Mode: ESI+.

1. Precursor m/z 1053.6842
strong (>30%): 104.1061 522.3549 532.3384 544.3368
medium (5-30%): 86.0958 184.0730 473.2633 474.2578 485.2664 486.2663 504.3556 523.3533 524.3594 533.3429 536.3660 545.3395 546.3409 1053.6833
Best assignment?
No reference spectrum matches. No formula scored well. Fragments with one fitting formula: 104.1061 C5H14NO+, 86.0958 C5H12N+. Possible markers: 104.1061 (choline). RT 3.9 min.

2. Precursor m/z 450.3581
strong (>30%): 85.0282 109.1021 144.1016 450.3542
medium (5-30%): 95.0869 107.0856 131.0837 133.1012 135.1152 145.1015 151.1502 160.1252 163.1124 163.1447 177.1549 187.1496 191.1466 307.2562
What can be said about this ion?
The ion is C27H48NO4+. RT 4.5 min.

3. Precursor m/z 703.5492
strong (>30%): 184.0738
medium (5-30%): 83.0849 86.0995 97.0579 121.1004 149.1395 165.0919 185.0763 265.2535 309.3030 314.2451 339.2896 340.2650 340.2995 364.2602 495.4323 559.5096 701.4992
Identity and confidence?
Best ion formula, uncertain: C39H77NO7P+. RT 6.3 min.

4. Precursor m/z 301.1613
strong (>30%): 163.0733 [C6H7N6+]
medium (5-30%): 126.0217 162.0576 164.0711 165.0872 166.0915 177.0877 [C6H13N2O4+] 195.0998 197.1348 210.0875 [C9H12N3O3+ (loss of C2H9N3O)]
weak (<5%): 96.0531 98.0530 131.0841 171.1176 199.1267 207.0941 229.0866 256.1175
Best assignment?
Best ion formula, uncertain: C11H21N6O4+. RT 2.0 min.

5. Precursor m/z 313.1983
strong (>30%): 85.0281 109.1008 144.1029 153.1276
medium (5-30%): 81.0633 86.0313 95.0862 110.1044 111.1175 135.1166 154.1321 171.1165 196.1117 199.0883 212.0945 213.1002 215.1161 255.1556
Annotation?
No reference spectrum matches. No formula scored well. Fragments with one fitting formula: 171.1165 C13H15+, 135.1166 C10H15+, 111.1175 C8H15+, 109.1008 C8H13+, 95.0862 C7H11+, 85.0281 C4H5O2+. RT 2.4 min.

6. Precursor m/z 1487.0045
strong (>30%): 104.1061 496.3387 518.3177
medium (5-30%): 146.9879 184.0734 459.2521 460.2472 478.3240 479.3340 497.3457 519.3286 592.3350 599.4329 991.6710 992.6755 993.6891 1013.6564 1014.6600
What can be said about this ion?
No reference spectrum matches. No formula scored well. Fragments with one fitting formula: 104.1061 C5H14NO+. Possible markers: 104.1061 (choline). RT 3.7 min.

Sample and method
Species: Mus musculus
Acquired on: impact
Genotype: ApoE knockout
Material: feces
Study: ApoE-Knockout Mice Hypoxia Antibiotics
